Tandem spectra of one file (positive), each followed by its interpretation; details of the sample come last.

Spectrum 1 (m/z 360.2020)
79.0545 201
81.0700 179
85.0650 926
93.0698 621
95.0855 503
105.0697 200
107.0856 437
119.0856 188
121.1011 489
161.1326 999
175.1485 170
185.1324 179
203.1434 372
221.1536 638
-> C17H30NO7+; most likely C17H26O7 as [M+NH4]+. No structure assigned. This ion alone may not settle the call. Eluted at 3.4 min.
Annotated peaks: m/z 221.1536 C14H21O2+; m/z 203.1434 C14H19O+; m/z 185.1324 C14H17+; m/z 175.1485 C13H19+; m/z 161.1326 C12H17+; m/z 121.1011 C9H13+; m/z 119.0856 C9H11+; m/z 107.0856 C8H11+; m/z 105.0697 C8H9+; m/z 95.0855 C7H11+; m/z 93.0698 C7H9+; m/z 85.0650 C5H9O+; m/z 81.0700 C6H9+; m/z 79.0545 C6H7+

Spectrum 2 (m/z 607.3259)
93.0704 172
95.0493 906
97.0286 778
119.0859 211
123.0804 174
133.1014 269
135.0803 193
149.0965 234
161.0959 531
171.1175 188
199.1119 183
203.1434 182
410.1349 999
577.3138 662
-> Ion formula probably C36H47O8+. This ion alone may not settle the call. Eluted at 3.5 min.
Annotated peaks: m/z 410.1349 C23H22O7+•; m/z 203.1434 C14H19O+; m/z 199.1119 C14H15O+; m/z 171.1175 C13H15+; m/z 161.0959 C11H13O+; m/z 149.0965 C10H13O+; m/z 135.0803 C9H11O+; m/z 133.1014 C10H13+; m/z 123.0804 C8H11O+; m/z 119.0859 C9H11+; m/z 97.0286 C5H5O2+; m/z 95.0493 C6H7O+; m/z 93.0704 C7H9+

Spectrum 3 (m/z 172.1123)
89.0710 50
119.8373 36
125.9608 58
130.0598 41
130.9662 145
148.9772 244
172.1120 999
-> Reads as inorganic or metal-containing ion. Eluted at 3.5 min.

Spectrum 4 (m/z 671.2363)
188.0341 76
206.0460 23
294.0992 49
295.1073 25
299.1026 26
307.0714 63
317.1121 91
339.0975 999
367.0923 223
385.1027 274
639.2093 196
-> Ion formula probably C35H35N4O10+. Eluted at 3.6 min.
Annotated peaks: m/z 639.2093 C34H31N4O9+ (loss of CH4O); m/z 385.1027 C19H17N2O7+; m/z 367.0923 C19H15N2O6+; m/z 339.0975 C18H15N2O5+; m/z 317.1121 C16H17N2O5+; m/z 307.0714 C17H11N2O4+; m/z 188.0341 C10H6NO3+

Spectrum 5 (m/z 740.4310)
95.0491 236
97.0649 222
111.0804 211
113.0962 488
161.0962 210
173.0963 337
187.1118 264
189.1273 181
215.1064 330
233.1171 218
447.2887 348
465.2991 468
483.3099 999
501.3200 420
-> Low-mass fragments fit 113.0962 C7H13O+, 111.0804 C7H11O+, 97.0649 C6H9O+, 95.0491 C6H7O+. Formula candidates: C49H58NO5+ 0.40. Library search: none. Eluted at 3.7 min.

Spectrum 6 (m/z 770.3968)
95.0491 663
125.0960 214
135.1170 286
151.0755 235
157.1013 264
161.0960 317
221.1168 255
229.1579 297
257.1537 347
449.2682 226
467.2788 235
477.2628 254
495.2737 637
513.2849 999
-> C38H60NO15+; most likely C38H56O15 as [M+NH4]+. No structure assigned. Eluted at 3.7 min.
Annotated peaks: m/z 513.2849 C30H41O7+; m/z 467.2788 C29H39O5+; m/z 257.1537 C17H21O2+; m/z 229.1579 C16H21O+; m/z 221.1168 C13H17O3+; m/z 161.0960 C11H13O+; m/z 157.1013 C12H13+; m/z 151.0755 C9H11O2+; m/z 135.1170 C10H15+; m/z 125.0960 C8H13O+; m/z 95.0491 C6H7O+

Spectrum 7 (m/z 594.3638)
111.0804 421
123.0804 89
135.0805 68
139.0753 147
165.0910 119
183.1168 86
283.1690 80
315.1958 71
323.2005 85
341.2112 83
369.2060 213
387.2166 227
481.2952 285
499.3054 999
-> Tentatively CC(=O)OC(C)(C)C=CC(=O)C(C)(O)C1C(O)CC2(C)C3C(O)C=C4C(CC(O)C(O)C4(C)C)C3(C)C(=O)CC12C or a related isomer (C32H48O9, [M+NH4]+). Eluted at 3.7 min.
Ranked candidates for C32H48O9 [M+NH4]+: 34% CC(=O)OC(C)(C)C=CC(=O)C(C)(O)C1C(O)CC2(C)C3C(O)C=C4C(CC(O)C(O)C4(C)C)C3(C)C(=O)CC12C; 5% CC(=O)OC1C(C(C)(O)C(=O)C=CC(C)(C)O)C2(C)CC(=O)C3(C)C4CC(O)C(O)C(C)(C)C4=CCC3C2(C)C1O; 4% CC(=O)OC(C)(C)C=CC(=O)C(C)(O)C1C(O)CC2(C)C3CC=C(C(C)C)C(CC(=O)CO)C3(CO)C(=O)CC12C; 4% CC(=O)OC1C(O)C(C(C)(O)C(=O)C=CC(C)(C)O)C2(C)CC(=O)C3(C)C4CC(O)C(O)C(C)(C)C4=CCC3C12C; 53% none of these
Annotated peaks: m/z 499.3054 C30H43O6+ (loss of C2H9NO3); m/z 481.2952 C30H41O5+; m/z 387.2166 C23H31O5+; m/z 341.2112 C22H29O3+; m/z 323.2005 C22H27O2+; m/z 315.1958 C20H27O3+; m/z 283.1690 C19H23O2+; m/z 183.1168 C14H15+; m/z 165.0910 C10H13O2+; m/z 139.0753 C8H11O2+; m/z 135.0805 C9H11O+; m/z 123.0804 C8H11O+; m/z 111.0804 C7H11O+

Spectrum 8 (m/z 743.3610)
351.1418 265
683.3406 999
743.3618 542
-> [M+Na]+ of C38H56O13; probably Cucurbitacin B 2-O-beta-D-glucoside, CC(=O)OC(C)(C)C=CC(=O)C(C)(O)C1C(O)CC2(C)C3CC=C4C(CC(OC5OC(CO)C(O)C(O)C5O)C(=O)C4(C)C)C3(C)C(=O)CC12C or a near isomer. Eluted at 3.7 min.
Ranked candidates for C38H56O13 [M+Na]+: 49% Cucurbitacin B 2-O-beta-D-glucoside, CC(=O)OC(C)(C)C=CC(=O)C(C)(O)C1C(O)CC2(C)C3CC=C4C(CC(OC5OC(CO)C(O)C(O)C5O)C(=O)C4(C)C)C3(C)C(=O)CC12C; 5% CC(=O)OC(C)(C)C=CC(=O)C(C)(O)C1C(OC2OC(CO)C(O)C(O)C2O)CC2(C)C3CC=C4C(CC(O)C(=O)C4(C)C)C3(C)C(=O)CC12C; 5% CC(=O)OC(C)(C)C=CC(=O)C(C)(O)C1C(O)CC2(C)C3CC=C4C(CC5OC6OC(CO)C(O)C(O)C6OC5(O)C4(C)C)C3(C)C(=O)CC12C; 41% none of these
Annotated peaks: m/z 743.3618 C38H56NaO13+ precursor; m/z 683.3406 C36H52NaO11+ (loss of C2H4O2); m/z 351.1418 C16H24NaO7+

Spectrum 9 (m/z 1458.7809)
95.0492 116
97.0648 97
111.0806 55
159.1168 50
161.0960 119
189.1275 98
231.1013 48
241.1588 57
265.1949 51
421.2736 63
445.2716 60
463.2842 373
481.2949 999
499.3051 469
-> Tentatively Cucurbitacin B 2-O-beta-D-glucoside, CC(=O)OC(C)(C)C=CC(=O)C(C)(O)C1C(O)CC2(C)C3CC=C4C(CC(OC5OC(CO)C(O)C(O)C5O)C(=O)C4(C)C)C3(C)C(=O)CC12C or a related isomer (C38H56O13, [2M+NH4]+). This ion alone may not settle the call. Eluted at 3.7 min.
Annotated peaks: m/z 499.3051 C30H43O6+; m/z 481.2949 C30H41O5+; m/z 463.2842 C30H39O4+; m/z 421.2736 C28H37O3+; m/z 265.1949 C20H25+; m/z 241.1588 C17H21O+; m/z 231.1013 C14H15O3+; m/z 189.1275 C13H17O+; m/z 161.0960 C11H13O+; m/z 159.1168 C12H15+; m/z 111.0806 C7H11O+; m/z 97.0648 C6H9O+; m/z 95.0492 C6H7O+

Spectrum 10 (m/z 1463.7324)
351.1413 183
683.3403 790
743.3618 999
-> Ion formula probably C76H112NaO26+. Some main peaks are unassigned, so the spectrum may be mixed. Eluted at 3.7 min.

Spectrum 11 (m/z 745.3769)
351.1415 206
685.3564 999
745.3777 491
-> Tentatively Arvenin II, CC(=O)OC(C)(C)CCC(=O)C(C)(O)C1C(O)CC2(C)C3CC=C4C(CC(OC5OC(CO)C(O)C(O)C5O)C(=O)C4(C)C)C3(C)C(=O)CC12C or a related isomer (C38H58O13, [M+Na]+). Class: Steroids and steroid derivatives. Eluted at 3.8 min.
Ranked candidates for C38H58O13 [M+Na]+: 51% Arvenin II, CC(=O)OC(C)(C)CCC(=O)C(C)(O)C1C(O)CC2(C)C3CC=C4C(CC(OC5OC(CO)C(O)C(O)C5O)C(=O)C4(C)C)C3(C)C(=O)CC12C; 49% none of these
Annotated peaks: m/z 745.3777 C38H58NaO13+ precursor; m/z 685.3564 C36H54NaO11+ (loss of C2H4O2); m/z 351.1415 C16H24NaO7+

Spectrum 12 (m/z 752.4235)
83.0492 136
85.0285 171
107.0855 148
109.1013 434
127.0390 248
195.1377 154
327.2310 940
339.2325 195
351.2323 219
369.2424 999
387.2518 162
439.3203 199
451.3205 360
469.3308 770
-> C39H62NO13+; most likely C39H58O13 as [M+NH4]+. No structure assigned. This scan alone may not settle the call. Eluted at 4.0 min.
Annotated peaks: m/z 469.3308 C30H45O4+; m/z 451.3205 C30H43O3+; m/z 439.3203 C29H43O3+; m/z 387.2518 C24H35O4+; m/z 369.2424 C24H33O3+; m/z 351.2323 C24H31O2+; m/z 339.2325 C23H31O2+; m/z 327.2310 C22H31O2+; m/z 195.1377 C12H19O2+; m/z 127.0390 C6H7O3+; m/z 109.1013 C8H13+; m/z 107.0855 C8H11+; m/z 85.0285 C4H5O2+; m/z 83.0492 C5H7O+

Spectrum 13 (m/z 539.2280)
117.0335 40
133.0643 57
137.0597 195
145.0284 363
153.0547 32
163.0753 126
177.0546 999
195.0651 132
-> Likely Hanultarin, COc1cc(C=CC(=O)OCC(Cc2ccc(O)c(OC)c2)C(CO)Cc2ccc(O)c(OC)c2)ccc1O (C30H34O9, [M+H]+). Eluted at 4.1 min.
Ranked candidates for C30H34O9 [M+H]+: 75% Hanultarin, COc1cc(C=CC(=O)OCC(Cc2ccc(O)c(OC)c2)C(CO)Cc2ccc(O)c(OC)c2)ccc1O; 25% none of these
Annotated peaks: m/z 195.0651 C10H11O4+; m/z 177.0546 C10H9O3+ feruloyl acylium; m/z 163.0753 C10H11O2+; m/z 145.0284 C9H5O2+; m/z 137.0597 C8H9O2+; m/z 133.0643 C9H9O+; m/z 117.0335 C8H5O+

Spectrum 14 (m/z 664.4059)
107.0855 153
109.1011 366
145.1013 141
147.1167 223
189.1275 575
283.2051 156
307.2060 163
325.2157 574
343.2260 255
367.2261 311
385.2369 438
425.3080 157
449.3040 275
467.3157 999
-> C36H58NO10+; most likely C36H54O10 as [M+NH4]+. No structure assigned. Eluted at 4.2 min.
Ranked candidates for C36H54O10 [M+NH4]+: 12% CC(C)=CC1CC(C)(O)C2C(CC3(C)C4CC=C5C(CC(OC6OC(CO)C(O)C(O)C6O)C(=O)C5(C)C)C4(C)C(=O)CC23C)O1 (in silico); 88% none of these
Annotated peaks: m/z 467.3157 C30H43O4+; m/z 385.2369 C24H33O4+; m/z 367.2261 C24H31O3+; m/z 343.2260 C22H31O3+; m/z 325.2157 C22H29O2+; m/z 307.2060 C22H27O+; m/z 283.2051 C20H27O+; m/z 189.1275 C13H17O+; m/z 147.1167 C11H15+; m/z 145.1013 C11H13+; m/z 109.1011 C8H13+; m/z 107.0855 C8H11+

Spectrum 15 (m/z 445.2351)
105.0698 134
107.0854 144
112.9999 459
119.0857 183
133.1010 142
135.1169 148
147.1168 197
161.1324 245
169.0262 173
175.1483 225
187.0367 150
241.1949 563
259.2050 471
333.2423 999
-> C22H38O7P+; most likely C22H37O7P as [M+H]+. No structure assigned. Eluted at 4.2 min.
Ranked candidates for C22H37O7P [M+H]+: 8% CCC=CCC=CCC=CCC=CCCCCC(=O)OCC(O)COP(=O)(O)OC (in silico); 3% CCC=CCC=CCC=CCC=CCCCCC(=O)OC(CO)COP(=O)(O)OC (in silico); 89% none of these
Annotated peaks: m/z 333.2423 C21H33O3+; m/z 259.2050 C18H27O+; m/z 241.1949 C18H25+; m/z 187.0367 C4H12O6P+; m/z 175.1483 C13H19+; m/z 169.0262 C4H10O5P+; m/z 161.1324 C12H17+; m/z 147.1168 C11H15+; m/z 135.1169 C10H15+; m/z 133.1010 C10H13+; m/z 119.0857 C9H11+; m/z 112.9999 CH6O4P+; m/z 107.0854 C8H11+; m/z 105.0698 C8H9+

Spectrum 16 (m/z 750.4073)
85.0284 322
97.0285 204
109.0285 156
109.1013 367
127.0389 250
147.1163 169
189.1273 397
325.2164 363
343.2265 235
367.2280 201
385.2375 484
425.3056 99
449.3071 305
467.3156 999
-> C39H60NO13+; most likely C39H56O13 as [M+NH4]+. No structure assigned. Eluted at 4.3 min.
Ranked candidates for C39H56O13 [M+NH4]+: 17% CC(C)=CC1CC(C)(O)C2C(CC3(C)C4CC=C5C(CC(OC6OC(COC(=O)CC(=O)O)C(O)C(O)C6O)C(=O)C5(C)C)C4(C)C(=O)CC23C)O1 (in silico); 83% none of these
Annotated peaks: m/z 467.3156 C30H43O4+; m/z 425.3056 C28H41O3+; m/z 385.2375 C24H33O4+; m/z 367.2280 C24H31O3+; m/z 343.2265 C22H31O3+; m/z 325.2164 C22H29O2+; m/z 189.1273 C13H17O+; m/z 147.1163 C11H15+; m/z 127.0389 C6H7O3+; m/z 109.1013 C8H13+; m/z 109.0285 C6H5O2+; m/z 97.0285 C5H5O2+; m/z 85.0284 C4H5O2+

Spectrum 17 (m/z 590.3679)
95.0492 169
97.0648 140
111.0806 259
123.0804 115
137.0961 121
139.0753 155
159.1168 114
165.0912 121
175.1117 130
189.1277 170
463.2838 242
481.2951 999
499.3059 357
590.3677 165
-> [M+NH4]+ of C33H48O8; best candidate, uncertain: CCC(=O)OC(C)(C)C=CC(=O)C(C)(O)C1C(O)CC2(C)C3CC=C4C(CC(O)C(=O)C4(C)C)C3(C)C(=O)CC12C. Eluted at 4.4 min.
Ranked candidates for C33H48O8 [M+NH4]+: 62% CCC(=O)OC(C)(C)C=CC(=O)C(C)(O)C1C(O)CC2(C)C3CC=C4C(CC(O)C(=O)C4(C)C)C3(C)C(=O)CC12C; 38% none of these
Annotated peaks: m/z 590.3677 C33H52NO8+ precursor; m/z 499.3059 C30H43O6+ (loss of C3H9NO2); m/z 481.2951 C30H41O5+; m/z 463.2838 C30H39O4+; m/z 189.1277 C13H17O+; m/z 175.1117 C12H15O+; m/z 165.0912 C10H13O2+; m/z 159.1168 C12H15+; m/z 139.0753 C8H11O2+; m/z 137.0961 C9H13O+; m/z 123.0804 C8H11O+; m/z 111.0806 C7H11O+; m/z 97.0648 C6H9O+; m/z 95.0492 C6H7O+

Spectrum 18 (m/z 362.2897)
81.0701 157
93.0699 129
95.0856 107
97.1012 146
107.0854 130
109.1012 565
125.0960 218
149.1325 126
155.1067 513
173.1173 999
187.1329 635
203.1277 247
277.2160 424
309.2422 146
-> C19H40NO5+; most likely C19H36O5 as [M+NH4]+. No structure assigned. Eluted at 4.4 min.
Annotated peaks: m/z 309.2422 C19H33O3+ (loss of 2 H2O + NH3); m/z 277.2160 C18H29O2+ (loss of CH11NO3); m/z 203.1277 C10H19O4+; m/z 187.1329 C10H19O3+; m/z 173.1173 C9H17O3+; m/z 155.1067 C9H15O2+; m/z 149.1325 C11H17+; m/z 125.0960 C8H13O+; m/z 109.1012 C8H13+; m/z 107.0854 C8H11+; m/z 97.1012 C7H13+; m/z 95.0856 C7H11+; m/z 93.0699 C7H9+; m/z 81.0701 C6H9+

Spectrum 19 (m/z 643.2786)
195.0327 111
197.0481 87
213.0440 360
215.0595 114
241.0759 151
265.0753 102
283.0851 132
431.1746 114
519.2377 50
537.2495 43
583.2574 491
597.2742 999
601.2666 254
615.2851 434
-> Mass differences fit CO to 615.2851, C2H2O to 601.2666, CH2O2 to 597.2742, C2H4O2 to 583.2574. Formula candidates: C34H44ClN2O8+ 0.11. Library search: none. Eluted at 4.4 min.

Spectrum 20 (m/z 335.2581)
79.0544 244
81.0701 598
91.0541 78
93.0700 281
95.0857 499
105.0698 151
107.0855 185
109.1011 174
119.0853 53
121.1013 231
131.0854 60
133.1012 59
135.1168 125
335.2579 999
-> A weak lead: MG 18:3, C21H36O4, [M+H-H2O]+. Eluted at 4.6 min.
Annotated peaks: m/z 335.2579 C21H35O3+ precursor; m/z 135.1168 C10H15+; m/z 133.1012 C10H13+; m/z 131.0854 C10H11+; m/z 121.1013 C9H13+; m/z 119.0853 C9H11+; m/z 109.1011 C8H13+; m/z 107.0855 C8H11+; m/z 105.0698 C8H9+; m/z 95.0857 C7H11+; m/z 93.0700 C7H9+; m/z 91.0541 C7H7+; m/z 81.0701 C6H9+; m/z 79.0544 C6H7+

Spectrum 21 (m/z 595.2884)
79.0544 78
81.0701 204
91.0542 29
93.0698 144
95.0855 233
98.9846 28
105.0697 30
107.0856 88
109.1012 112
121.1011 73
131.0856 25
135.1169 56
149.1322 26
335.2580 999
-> Probably LPI 18:3, C27H47O12P, as [M+H]+. Eluted at 4.6 min.
Annotated peaks: m/z 335.2580 C21H35O3+; m/z 135.1169 C10H15+; m/z 121.1011 C9H13+; m/z 109.1012 C8H13+; m/z 107.0856 C8H11+; m/z 95.0855 C7H11+; m/z 93.0698 C7H9+; m/z 81.0701 C6H9+; m/z 79.0544 C6H7+

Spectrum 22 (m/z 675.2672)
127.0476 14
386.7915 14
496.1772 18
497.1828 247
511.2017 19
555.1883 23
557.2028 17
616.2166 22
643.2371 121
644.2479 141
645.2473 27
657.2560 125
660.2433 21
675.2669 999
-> Mass differences fit H2O to 657.2560. Formula candidates: C38H40N2NaO8+ 0.72. Top candidate: [M+Na]+ of C38H40N2O8. Under C38H40N2NaO8+: fragment formulas: 657.2560 C38H38N2NaO7+, 555.1883 C33H28N2NaO5+, 497.1828 C31H26N2NaO3+, 496.1772 C30H26NO6+, 127.0476 C3H8N2NaO2+. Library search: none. Eluted at 4.6 min.

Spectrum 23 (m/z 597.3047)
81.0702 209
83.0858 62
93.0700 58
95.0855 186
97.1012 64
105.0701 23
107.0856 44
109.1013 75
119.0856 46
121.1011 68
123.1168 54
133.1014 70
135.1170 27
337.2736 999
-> A weak lead: LPI 18:2, C27H49O12P, [M+H]+. Eluted at 4.8 min.
Annotated peaks: m/z 337.2736 C21H37O3+; m/z 133.1014 C10H13+; m/z 123.1168 C9H15+; m/z 121.1011 C9H13+; m/z 119.0856 C9H11+; m/z 109.1013 C8H13+; m/z 107.0856 C8H11+; m/z 97.1012 C7H13+; m/z 95.0855 C7H11+; m/z 93.0700 C7H9+; m/z 83.0858 C6H11+; m/z 81.0702 C6H9+

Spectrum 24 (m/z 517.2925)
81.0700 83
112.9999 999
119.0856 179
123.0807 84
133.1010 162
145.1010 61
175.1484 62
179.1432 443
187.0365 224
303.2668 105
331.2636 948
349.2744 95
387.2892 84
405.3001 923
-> Ion formula probably C26H46O8P+. Eluted at 4.8 min.
Annotated peaks: m/z 405.3001 C25H41O4+; m/z 387.2892 C25H39O3+; m/z 349.2744 C22H37O3+; m/z 331.2636 C22H35O2+; m/z 187.0365 C4H12O6P+; m/z 179.1432 C12H19O+; m/z 175.1484 C13H19+; m/z 145.1010 C11H13+; m/z 133.1010 C10H13+; m/z 123.0807 C8H11O+; m/z 119.0856 C9H11+; m/z 112.9999 CH6O4P+; m/z 81.0700 C6H9+

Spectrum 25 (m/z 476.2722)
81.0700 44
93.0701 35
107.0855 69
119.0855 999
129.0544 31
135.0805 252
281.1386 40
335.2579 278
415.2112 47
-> Low-mass fragments fit 135.0805 C9H11O+, 119.0855 C9H11+, 107.0855 C8H11+. No formula scored well. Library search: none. Eluted at 4.8 min.

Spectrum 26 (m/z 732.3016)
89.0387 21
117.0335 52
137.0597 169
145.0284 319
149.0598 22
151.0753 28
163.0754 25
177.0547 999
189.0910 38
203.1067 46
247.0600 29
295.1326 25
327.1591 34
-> [M+NH4]+ of C40H42O12; best candidate, uncertain: COc1cc(C=CC(=O)OCC(Cc2ccc(O)c(OC)c2)C(COC(=O)C=Cc2ccc(O)c(OC)c2)Cc2ccc(O)c(OC)c2)ccc1O. Eluted at 4.8 min.
Ranked candidates for C40H42O12 [M+NH4]+: 65% COc1cc(C=CC(=O)OCC(Cc2ccc(O)c(OC)c2)C(COC(=O)C=Cc2ccc(O)c(OC)c2)Cc2ccc(O)c(OC)c2)ccc1O; 7% COc1ccc(C=CC(=O)OCC(Cc2ccc(O)c(OC)c2)C(COC(=O)C=Cc2ccc(O)c(OC)c2)Cc2ccc(O)c(OC)c2)cc1O; 28% none of these
Annotated peaks: m/z 203.1067 C13H15O2+; m/z 177.0547 C10H9O3+; m/z 145.0284 C9H5O2+; m/z 137.0597 C8H9O2+; m/z 117.0335 C8H5O+

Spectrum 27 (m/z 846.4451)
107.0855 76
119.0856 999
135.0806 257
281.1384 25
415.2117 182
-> Low-mass fragments fit 135.0806 C9H11O+, 119.0856 C9H11+, 107.0855 C8H11+. No formula scored well. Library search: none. Eluted at 4.8 min.

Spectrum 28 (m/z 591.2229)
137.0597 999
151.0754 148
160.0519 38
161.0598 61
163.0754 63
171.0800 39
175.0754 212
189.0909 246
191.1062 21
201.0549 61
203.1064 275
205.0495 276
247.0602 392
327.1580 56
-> Formula candidates: C33H35O10+ 0.81. Top candidate: [M+H]+ of C33H34O10. Under C33H35O10+: fragment formulas: 327.1580 C20H23O4+, 247.0602 C13H11O5+, 205.0495 C11H9O4+, 203.1064 C13H15O2+, 201.0549 C12H9O3+, 189.0909 C12H13O2+, 175.0754 C11H11O2+, 163.0754 C10H11O2+, 161.0598 C10H9O2+, 151.0754 C9H11O2+, 137.0597 C8H9O2+. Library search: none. Eluted at 4.8 min.

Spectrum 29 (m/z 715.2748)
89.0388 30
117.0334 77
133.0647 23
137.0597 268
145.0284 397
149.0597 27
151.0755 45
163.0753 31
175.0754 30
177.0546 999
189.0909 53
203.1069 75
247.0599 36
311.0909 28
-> Ion formula probably C40H43O12+. Class: Dibenzylbutane lignans. Eluted at 4.8 min.
Annotated peaks: m/z 203.1069 C13H15O2+; m/z 189.0909 C12H13O2+; m/z 177.0546 C10H9O3+; m/z 151.0755 C9H11O2+; m/z 145.0284 C9H5O2+; m/z 137.0597 C8H9O2+; m/z 117.0334 C8H5O+

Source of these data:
Organism or sample type: Cucumis melo
Instrument: Q Exactive
Treatment: uninoculated control
Material: stem 5
Project: bacterized plants
